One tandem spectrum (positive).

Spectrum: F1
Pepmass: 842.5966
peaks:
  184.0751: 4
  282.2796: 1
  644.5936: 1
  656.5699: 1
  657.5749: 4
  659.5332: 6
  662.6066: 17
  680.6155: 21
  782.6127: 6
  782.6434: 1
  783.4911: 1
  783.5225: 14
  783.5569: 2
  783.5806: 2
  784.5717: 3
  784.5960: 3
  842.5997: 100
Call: Best ion formula, uncertain: C48H86NNaO7P+. This ion alone may not settle the call. Confidence 0.77. RT = 7.2 min.
Peaks: 782.6127 C45H85NO7P+ | 784.5960 C46H84NNaO5P+ | 842.5997 C48H86NNaO7P+ (precursor)

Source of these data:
Organism or sample type: Mus musculus
Genotype: db/db diabetic
Health: diabetic
Material: Kidney
Method: positive ion mode
Study: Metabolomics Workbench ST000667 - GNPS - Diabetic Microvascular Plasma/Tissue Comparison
